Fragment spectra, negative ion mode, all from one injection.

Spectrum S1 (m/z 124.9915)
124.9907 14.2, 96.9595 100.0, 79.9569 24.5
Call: [M-H]- of C2H6O4S, probably Ethyl sulfate, CCOS(=O)(=O)O. Likely class: Organic sulfuric acids and derivatives. RT 1.6 min. CE 35.
Peak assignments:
124.9907 C2H5O4S- precursor
96.9595 HO4S- hydrogen sulfate
Ranked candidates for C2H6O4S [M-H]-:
Ethyl sulfate, CCOS(=O)(=O)O (0.80)
other (0.20)

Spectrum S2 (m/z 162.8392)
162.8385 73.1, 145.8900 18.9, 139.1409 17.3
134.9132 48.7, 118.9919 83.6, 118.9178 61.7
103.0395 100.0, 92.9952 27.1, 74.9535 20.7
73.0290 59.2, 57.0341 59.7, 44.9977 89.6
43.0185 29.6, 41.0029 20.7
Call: Not annotated. RT 2.6 min. CE 35.

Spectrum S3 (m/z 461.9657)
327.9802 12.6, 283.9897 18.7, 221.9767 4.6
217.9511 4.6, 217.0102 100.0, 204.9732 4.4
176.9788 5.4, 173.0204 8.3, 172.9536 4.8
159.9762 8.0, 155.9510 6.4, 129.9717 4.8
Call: Reads as inorganic or metal-containing ion. RT 1.6 min. CE 35.

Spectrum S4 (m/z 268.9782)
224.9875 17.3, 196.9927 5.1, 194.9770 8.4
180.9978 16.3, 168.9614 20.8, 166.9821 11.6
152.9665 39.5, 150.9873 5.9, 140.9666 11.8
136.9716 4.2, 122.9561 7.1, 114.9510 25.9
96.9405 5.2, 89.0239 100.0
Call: Reads as inorganic or metal-containing ion. RT 1.5 min. CE 35.

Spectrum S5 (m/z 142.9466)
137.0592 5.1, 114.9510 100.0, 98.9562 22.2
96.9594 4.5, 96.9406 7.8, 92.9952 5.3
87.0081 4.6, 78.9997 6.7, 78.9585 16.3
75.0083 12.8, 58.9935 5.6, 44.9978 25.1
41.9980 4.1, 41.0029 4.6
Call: Reads as inorganic or metal-containing ion. RT 5.4 min. CE 35.

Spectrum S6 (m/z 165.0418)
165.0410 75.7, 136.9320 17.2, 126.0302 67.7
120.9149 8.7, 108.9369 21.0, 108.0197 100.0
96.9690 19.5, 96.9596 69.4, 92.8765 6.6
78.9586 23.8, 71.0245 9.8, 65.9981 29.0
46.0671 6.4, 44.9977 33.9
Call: [M-H]- of C6H6N4O2, probably 1-Methylxanthine, Cn1c(=O)[nH]c2nc[nH]c2c1=O. Likely class: Imidazopyrimidines. The spectrum may be mixed. RT 4.3 min. CE 35.
Peak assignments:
165.0410 C6H5N4O2- precursor
126.0302 C4H4N3O2-
108.0197 C4H2N3O-
71.0245 C2H3N2O-
65.9981 C3NO-
44.9977 CHO2-
Ranked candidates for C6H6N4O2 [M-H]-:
1-Methylxanthine, Cn1c(=O)[nH]c2nc[nH]c2c1=O (0.86)
other (0.14)

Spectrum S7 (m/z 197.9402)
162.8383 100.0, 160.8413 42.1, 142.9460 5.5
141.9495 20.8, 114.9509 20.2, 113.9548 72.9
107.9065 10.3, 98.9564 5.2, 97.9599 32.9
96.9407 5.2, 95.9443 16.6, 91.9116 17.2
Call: Reads as inorganic or metal-containing ion. The spectrum may be mixed. RT 1.9 min. CE 35.

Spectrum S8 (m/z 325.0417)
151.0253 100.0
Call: Composition C10H6N8NaO4-; not identified further. This ion alone may not settle the call. RT 1.7 min. CE 35.
Peak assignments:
151.0253 C5H3N4O2-

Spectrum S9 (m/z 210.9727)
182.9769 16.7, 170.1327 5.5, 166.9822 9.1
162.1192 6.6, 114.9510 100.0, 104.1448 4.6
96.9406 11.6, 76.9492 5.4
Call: Reads as inorganic or metal-containing ion. RT 2.0 min. CE 35.

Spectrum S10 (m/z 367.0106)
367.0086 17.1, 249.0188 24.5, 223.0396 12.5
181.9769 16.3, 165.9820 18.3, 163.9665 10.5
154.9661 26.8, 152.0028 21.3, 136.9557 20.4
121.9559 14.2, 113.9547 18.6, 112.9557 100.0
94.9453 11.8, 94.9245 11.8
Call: Reads as metal adduct ion. RT 1.3 min. CE 35.

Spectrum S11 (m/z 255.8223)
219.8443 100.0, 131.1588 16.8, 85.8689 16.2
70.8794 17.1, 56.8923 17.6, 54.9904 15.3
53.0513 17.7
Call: Reads as inorganic or metal-containing ion. RT 3.8 min. CE 35.

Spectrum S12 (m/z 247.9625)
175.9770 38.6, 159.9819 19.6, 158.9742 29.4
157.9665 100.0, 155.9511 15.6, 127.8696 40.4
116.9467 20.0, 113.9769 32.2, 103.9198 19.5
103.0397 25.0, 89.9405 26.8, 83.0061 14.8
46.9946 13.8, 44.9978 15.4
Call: Reads as inorganic or metal-containing ion. RT 2.0 min. CE 35.

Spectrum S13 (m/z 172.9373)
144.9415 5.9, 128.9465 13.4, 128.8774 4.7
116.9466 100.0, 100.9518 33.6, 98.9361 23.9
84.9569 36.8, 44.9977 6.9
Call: Reads as inorganic or metal-containing ion. RT 3.8 min. CE 35.

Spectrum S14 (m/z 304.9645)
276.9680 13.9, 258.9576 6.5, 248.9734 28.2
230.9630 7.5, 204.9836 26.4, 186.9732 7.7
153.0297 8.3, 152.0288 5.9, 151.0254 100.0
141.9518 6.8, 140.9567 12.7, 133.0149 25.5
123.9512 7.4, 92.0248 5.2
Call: Reads as inorganic or metal-containing ion. RT 1.7 min. CE 35.

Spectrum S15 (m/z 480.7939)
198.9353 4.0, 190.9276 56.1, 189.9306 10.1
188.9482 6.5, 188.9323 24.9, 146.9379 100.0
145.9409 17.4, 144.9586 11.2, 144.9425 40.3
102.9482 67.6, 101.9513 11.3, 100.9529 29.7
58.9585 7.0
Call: Reads as inorganic or metal-containing ion. RT 0.1 min. CE 35.

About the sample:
Source: Homo sapiens
Instrument: Thermo Orbitrap Fusion Lumos Tribrid
Study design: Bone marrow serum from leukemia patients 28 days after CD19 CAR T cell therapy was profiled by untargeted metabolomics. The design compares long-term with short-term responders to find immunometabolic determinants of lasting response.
Treatment: CD19 CAR T cell therapy
Method: reversed-phase negative
Material: bone marrow serum
Time: day 28 after CAR T infusion
Clinical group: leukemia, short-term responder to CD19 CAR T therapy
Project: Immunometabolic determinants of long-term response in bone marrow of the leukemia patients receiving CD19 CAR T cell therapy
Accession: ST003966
